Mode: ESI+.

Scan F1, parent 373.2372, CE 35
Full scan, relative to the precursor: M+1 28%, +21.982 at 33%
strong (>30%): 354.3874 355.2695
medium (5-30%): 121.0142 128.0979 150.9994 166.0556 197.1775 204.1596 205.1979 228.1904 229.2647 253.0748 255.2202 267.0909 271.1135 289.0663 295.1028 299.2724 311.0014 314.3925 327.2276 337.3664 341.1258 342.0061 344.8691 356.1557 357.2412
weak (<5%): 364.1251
Best ion formula, uncertain: C23H33O4+. Much of the strong signal is not assigned to this ion. Retention 97.3 min.

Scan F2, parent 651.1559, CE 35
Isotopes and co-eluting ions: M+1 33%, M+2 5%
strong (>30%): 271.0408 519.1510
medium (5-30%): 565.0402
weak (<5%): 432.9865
The ion is C29H31O17+. A better scan would help confirm this. Retention 97.3 min.

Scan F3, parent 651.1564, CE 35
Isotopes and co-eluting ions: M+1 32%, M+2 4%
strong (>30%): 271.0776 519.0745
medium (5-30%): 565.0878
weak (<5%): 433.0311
The ion is C29H31O17+. A better scan would help confirm this. Retention 97.4 min.

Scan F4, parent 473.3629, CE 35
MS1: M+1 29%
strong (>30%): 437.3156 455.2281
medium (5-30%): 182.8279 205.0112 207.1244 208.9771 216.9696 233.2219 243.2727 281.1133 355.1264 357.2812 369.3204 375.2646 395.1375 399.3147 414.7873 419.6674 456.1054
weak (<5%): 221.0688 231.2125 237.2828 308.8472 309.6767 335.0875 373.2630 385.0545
Best ion formula, uncertain: C30H49O4+. Much of the strong signal is not assigned to this ion. Retention 97.4 min.

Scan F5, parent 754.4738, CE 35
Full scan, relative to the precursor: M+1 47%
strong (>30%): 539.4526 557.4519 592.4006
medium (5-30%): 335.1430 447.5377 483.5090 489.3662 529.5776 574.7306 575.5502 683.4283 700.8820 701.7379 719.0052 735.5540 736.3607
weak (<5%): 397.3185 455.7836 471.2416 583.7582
Best ion formula, uncertain: C40H68NO12+. This ion alone may not settle the call. Retention 97.4 min.

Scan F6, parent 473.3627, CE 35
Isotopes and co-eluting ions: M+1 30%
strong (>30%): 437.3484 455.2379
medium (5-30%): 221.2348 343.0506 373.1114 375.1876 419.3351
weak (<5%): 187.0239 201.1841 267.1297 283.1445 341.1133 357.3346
Best ion formula, uncertain: C30H49O4+. Retention 97.4 min.

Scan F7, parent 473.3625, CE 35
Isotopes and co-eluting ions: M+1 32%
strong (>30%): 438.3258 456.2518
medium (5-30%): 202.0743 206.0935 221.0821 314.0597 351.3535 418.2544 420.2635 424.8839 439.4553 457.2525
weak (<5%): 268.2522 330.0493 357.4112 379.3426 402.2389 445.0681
The ion is C30H49O4+. A better scan would help confirm this. Much of the strong signal is not assigned to this ion. Retention 97.6 min.

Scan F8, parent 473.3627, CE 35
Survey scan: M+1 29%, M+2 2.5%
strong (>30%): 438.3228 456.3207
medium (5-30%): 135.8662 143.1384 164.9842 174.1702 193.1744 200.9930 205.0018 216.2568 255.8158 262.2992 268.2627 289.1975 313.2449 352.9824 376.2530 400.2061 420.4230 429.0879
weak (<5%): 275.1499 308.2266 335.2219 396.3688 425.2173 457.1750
The ion is C30H49O4+. A better scan would help confirm this. Retention 97.6 min.

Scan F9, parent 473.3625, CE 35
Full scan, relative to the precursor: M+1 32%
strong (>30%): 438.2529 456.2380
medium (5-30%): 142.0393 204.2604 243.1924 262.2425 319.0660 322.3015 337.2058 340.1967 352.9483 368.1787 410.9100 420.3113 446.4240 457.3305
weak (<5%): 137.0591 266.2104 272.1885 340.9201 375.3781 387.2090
Best ion formula, uncertain: C30H49O4+. Much of the strong signal is not assigned to this ion. Retention 97.7 min.

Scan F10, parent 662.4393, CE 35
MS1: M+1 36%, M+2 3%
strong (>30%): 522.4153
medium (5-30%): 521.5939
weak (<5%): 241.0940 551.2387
Candidate ion formulas, none certain: C34H65NO9P+ (52% of fragment height). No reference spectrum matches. Retention 97.8 min.

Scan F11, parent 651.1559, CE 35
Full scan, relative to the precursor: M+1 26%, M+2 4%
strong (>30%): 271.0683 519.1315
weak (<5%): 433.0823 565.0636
The ion is C29H31O17+. A better scan would help confirm this. Retention 98.0 min.

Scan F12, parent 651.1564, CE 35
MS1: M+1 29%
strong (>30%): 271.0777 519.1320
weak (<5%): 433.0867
The ion is C29H31O17+. A better scan would help confirm this. Retention 98.0 min.

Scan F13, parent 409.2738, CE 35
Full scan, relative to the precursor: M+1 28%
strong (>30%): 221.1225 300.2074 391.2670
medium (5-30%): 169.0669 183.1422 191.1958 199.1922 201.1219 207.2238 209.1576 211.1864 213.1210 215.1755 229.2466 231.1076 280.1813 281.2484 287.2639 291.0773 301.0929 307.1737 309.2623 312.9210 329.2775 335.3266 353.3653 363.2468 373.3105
Best ion formula, uncertain: C27H37O3+. Much of the strong signal is not assigned to this ion. Retention 98.4 min.

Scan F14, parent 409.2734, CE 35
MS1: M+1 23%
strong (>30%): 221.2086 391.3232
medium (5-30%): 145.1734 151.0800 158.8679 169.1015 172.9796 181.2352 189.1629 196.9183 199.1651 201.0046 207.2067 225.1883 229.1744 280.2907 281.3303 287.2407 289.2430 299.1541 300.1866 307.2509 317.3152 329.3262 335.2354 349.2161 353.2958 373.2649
Best ion formula, uncertain: C27H37O3+. A better scan would help confirm this. Much of the strong signal is not assigned to this ion. Retention 98.4 min.

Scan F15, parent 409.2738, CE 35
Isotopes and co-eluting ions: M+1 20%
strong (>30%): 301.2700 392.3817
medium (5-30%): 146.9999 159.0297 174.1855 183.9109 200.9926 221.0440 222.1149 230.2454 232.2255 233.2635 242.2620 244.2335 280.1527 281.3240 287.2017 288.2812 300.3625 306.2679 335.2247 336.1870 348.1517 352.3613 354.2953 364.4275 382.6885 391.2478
Best ion formula, uncertain: C27H37O3+. A better scan would help confirm this. Much of the strong signal is not assigned to this ion. Retention 98.6 min.

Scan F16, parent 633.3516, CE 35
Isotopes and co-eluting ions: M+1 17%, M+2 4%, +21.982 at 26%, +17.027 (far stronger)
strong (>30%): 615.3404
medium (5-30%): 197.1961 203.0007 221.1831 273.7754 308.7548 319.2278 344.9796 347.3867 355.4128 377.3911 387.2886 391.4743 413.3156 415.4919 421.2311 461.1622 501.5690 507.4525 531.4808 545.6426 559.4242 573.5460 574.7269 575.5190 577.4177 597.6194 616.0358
Mass differences fit H2O to 615.3404. Candidate ion formulas, none certain: C38H47F2N2O4+ (30% of fragment height). If right, neutral C38H46F2N2O4, [M+H]+. If C38H47F2N2O4+: peaks explained: 615.3404 C38H45F2N2O3+, 413.3156 C26H41N2O2+, 387.2886 C25H39O3+, 221.1831 C11H23F2N2+. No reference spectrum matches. Retention 98.6 min.

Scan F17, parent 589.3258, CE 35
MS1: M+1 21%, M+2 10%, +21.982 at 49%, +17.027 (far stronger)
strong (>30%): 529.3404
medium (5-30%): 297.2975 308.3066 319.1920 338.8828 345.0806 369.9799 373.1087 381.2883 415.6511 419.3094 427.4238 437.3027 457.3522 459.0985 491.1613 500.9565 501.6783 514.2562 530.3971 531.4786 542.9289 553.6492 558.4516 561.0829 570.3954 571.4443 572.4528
Candidate ion formulas, none certain: C27H49N4O8S+ (31% of fragment height). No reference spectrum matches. Retention 99.0 min.

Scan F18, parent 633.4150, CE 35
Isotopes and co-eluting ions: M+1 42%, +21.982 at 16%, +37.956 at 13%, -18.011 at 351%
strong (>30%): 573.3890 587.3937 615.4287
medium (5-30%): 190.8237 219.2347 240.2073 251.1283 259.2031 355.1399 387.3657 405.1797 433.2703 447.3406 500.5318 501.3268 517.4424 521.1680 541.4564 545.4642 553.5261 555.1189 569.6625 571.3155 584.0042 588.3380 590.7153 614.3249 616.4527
Best ion formula, uncertain: C40H57O6+. Much of the strong signal is not assigned to this ion. Retention 99.2 min.

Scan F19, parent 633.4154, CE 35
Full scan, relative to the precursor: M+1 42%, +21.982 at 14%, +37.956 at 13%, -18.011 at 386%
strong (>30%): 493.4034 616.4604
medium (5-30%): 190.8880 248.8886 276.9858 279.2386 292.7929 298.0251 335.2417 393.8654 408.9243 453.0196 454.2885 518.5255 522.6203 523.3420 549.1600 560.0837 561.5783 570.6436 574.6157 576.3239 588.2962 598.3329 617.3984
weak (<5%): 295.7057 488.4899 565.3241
Best ion formula, uncertain: C40H57O6+. A better scan would help confirm this. Much of the strong signal is not assigned to this ion. Retention 99.5 min.

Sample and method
Listed for the study as a whole: Petroselinum crispum, blank sample
Acquired on: LTQ-FT (Thermo Fisher Scientific)
Run details: tissue: shoot; cultivar: Paramount; treatment: greenhouse grown, 34S labeled
Dataset: LC-MS analysis of parsley
Repository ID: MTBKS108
